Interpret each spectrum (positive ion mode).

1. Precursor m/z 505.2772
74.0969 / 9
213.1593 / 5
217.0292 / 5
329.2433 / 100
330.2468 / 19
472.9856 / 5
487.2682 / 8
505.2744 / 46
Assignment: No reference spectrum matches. Formula: undetermined. Precursor loses C6H8O6 to 329.2433. Small ions: 74.0969 C4H12N+.

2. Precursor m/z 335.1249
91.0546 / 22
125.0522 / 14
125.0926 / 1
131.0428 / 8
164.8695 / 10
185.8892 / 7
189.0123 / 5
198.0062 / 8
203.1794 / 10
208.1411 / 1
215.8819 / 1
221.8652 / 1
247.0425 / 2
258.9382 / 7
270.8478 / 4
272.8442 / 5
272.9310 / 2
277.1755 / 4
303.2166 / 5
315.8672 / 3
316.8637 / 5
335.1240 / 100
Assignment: Tentative composition C19H20NaO4+.

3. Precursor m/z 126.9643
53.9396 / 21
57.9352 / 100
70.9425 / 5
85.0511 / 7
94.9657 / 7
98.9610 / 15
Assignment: Likely inorganic or metal-containing ion. (p = 0.80).

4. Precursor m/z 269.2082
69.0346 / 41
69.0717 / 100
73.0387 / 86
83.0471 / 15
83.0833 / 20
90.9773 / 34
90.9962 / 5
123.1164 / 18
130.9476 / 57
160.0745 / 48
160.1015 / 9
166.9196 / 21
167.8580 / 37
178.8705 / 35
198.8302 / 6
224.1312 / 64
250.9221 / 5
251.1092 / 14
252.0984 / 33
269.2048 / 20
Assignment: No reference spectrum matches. Formula: undetermined.

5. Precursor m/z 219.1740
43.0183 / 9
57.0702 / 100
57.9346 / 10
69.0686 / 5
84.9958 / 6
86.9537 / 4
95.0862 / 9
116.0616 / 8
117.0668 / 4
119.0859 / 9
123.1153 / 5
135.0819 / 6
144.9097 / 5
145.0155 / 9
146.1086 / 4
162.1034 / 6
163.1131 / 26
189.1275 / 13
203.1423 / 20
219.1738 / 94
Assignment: Ion C15H23O+, likely [M+H]+ of C15H22O; structure open. (p = 0.77).

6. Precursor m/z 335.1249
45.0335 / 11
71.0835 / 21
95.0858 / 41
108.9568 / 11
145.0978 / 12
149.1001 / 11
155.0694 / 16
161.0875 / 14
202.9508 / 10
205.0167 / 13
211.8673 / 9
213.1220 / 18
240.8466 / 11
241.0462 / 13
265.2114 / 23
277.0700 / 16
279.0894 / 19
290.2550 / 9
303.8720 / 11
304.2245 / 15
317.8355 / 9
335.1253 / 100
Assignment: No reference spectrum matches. Formula: undetermined. Small ions: 95.0858 C7H11+, 45.0335 C2H5O+.

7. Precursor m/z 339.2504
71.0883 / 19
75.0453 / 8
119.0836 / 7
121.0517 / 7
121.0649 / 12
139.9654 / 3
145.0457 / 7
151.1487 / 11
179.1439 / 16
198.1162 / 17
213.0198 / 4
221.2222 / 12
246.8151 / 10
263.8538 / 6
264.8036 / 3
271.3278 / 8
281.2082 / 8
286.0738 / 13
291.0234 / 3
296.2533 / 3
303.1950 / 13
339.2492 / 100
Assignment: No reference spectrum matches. Formula: undetermined. Small ions: 121.0649 C8H9O+.

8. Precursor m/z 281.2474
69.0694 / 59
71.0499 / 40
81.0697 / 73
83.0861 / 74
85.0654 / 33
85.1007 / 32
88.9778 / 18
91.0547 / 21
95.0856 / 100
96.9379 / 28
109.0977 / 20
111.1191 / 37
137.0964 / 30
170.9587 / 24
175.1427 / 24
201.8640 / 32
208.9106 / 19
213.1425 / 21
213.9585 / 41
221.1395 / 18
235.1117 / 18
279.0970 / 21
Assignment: Peaks explained: 95.0856 C7H11+, 83.0861 C6H11+. The ion is C18H33O2+.

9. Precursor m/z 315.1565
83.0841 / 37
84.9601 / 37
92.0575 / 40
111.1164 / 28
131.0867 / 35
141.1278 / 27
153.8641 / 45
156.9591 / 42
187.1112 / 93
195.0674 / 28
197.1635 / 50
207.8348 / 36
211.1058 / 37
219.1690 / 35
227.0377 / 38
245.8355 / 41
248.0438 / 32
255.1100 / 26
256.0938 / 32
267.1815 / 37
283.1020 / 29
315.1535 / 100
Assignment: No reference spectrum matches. Formula: undetermined. Small ions: 141.1278 C9H17O+, 111.1164 C8H15+.

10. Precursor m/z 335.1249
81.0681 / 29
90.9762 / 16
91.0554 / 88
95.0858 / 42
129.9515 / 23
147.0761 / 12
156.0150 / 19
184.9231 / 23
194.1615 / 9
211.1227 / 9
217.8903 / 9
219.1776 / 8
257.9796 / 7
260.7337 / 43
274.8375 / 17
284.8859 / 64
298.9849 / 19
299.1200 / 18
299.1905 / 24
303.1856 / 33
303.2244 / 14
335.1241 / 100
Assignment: Tentative composition C19H20NaO4+.

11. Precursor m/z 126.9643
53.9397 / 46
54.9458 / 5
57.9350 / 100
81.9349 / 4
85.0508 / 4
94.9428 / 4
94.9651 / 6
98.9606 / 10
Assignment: Likely inorganic or metal-containing ion. (p = 0.80).

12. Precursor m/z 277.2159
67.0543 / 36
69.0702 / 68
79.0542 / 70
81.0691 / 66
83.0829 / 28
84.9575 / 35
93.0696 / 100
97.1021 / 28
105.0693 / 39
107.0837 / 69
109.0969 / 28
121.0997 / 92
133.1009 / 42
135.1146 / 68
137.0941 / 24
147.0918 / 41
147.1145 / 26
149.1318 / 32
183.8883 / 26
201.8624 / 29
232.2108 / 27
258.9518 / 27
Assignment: The ion is C18H29O2+. Some main peaks are unassigned, so the spectrum may be mixed.

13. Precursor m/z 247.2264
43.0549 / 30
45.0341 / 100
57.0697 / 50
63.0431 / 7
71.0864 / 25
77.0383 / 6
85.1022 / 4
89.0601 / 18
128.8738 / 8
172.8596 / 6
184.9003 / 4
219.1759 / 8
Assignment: Likely 2-(2-decoxyethoxy)ethanol, CCCCCCCCCCOCCOCCO or a close isomer (C14H30O3, [M+H]+). (p = 0.72).
Chance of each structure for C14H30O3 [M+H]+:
  72% 2-(2-decoxyethoxy)ethanol, CCCCCCCCCCOCCOCCO
  28% none of these

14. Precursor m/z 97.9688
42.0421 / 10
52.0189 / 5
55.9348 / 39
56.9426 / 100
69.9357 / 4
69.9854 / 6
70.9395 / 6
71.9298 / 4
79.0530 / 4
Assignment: Likely inorganic or metal-containing ion. (p = 0.80).

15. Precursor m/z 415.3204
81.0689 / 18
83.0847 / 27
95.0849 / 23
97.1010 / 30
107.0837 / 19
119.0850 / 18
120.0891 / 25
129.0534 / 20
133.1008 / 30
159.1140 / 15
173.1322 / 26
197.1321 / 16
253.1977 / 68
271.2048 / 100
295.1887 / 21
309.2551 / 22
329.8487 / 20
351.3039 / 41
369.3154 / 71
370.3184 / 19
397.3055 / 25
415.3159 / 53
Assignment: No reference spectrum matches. Formula: undetermined. Precursor loses CH2O2 to 369.3154, CH2O2 + H2O to 351.3039. Small ions: 173.1322 C13H17+, 133.1008 C10H13+, 97.1010 C7H13+, 95.0849 C7H11+, 83.0847 C6H11+.

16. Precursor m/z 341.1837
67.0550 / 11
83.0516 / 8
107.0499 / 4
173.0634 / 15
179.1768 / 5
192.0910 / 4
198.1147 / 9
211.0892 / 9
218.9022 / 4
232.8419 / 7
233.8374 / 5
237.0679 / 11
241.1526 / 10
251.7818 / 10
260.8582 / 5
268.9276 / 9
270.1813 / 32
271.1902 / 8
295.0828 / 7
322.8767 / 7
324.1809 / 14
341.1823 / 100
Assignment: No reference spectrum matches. Formula: undetermined. Small ions: 107.0499 C7H7O+, 67.0550 C5H7+.

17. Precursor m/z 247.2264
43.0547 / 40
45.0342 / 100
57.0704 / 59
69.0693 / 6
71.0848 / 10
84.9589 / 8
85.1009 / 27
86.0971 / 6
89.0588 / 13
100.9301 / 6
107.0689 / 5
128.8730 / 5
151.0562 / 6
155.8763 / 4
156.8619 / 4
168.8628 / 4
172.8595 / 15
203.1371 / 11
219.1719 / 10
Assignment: Likely 2-(2-decoxyethoxy)ethanol, CCCCCCCCCCOCCOCCO or a close isomer (C14H30O3, [M+H]+). Likely class: Organooxygen compounds. (p = 0.71).
Chance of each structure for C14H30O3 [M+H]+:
  71% 2-(2-decoxyethoxy)ethanol, CCCCCCCCCCOCCOCCO
  29% none of these

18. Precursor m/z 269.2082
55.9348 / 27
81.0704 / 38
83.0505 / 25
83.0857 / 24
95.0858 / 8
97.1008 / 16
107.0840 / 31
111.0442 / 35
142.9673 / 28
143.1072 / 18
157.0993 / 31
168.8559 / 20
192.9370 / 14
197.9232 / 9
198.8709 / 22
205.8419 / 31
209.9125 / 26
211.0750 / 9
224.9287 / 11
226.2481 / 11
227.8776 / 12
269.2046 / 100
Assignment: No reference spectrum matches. Formula: undetermined.

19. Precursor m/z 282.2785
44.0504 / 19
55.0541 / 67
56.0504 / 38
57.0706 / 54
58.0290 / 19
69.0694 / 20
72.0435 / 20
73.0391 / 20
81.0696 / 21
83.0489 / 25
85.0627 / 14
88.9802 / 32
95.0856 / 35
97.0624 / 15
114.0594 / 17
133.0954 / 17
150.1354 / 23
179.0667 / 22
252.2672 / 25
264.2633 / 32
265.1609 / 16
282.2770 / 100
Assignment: The ion is C18H36NO+.

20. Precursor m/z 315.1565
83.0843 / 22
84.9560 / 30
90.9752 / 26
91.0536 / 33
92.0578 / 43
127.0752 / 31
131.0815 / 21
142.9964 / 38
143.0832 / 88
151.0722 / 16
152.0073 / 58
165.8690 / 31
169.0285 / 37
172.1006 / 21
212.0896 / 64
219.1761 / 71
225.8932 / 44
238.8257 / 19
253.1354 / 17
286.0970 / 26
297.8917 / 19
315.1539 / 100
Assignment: Tentative composition C17H24NaO4+. Some main peaks are unassigned, so the spectrum may be mixed.

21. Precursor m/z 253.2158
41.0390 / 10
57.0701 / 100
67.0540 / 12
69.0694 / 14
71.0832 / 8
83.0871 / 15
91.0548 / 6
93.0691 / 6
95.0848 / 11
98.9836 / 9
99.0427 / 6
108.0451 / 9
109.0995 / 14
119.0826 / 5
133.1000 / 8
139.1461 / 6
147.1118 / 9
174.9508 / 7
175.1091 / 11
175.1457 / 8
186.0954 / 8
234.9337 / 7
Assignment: Tentative composition C16H29O2+. The call may need more than this one scan. (p = 0.63).

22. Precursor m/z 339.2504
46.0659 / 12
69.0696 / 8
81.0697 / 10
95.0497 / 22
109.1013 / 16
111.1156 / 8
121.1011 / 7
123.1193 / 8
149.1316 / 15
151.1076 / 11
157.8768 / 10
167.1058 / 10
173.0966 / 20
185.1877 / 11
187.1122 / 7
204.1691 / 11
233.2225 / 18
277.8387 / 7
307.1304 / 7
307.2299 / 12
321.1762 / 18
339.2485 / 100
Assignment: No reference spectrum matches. Formula: undetermined. Small ions: 149.1316 C11H17+, 109.1013 C8H13+, 95.0497 C6H7O+, 81.0697 C6H9+, 46.0659 C2H8N+.

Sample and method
Organism or sample type: Homo sapiens
Instrument: 6545 Q-TOF LC/MS
Study: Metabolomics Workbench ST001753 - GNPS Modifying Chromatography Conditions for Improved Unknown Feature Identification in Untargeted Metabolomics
Tags: GNPS
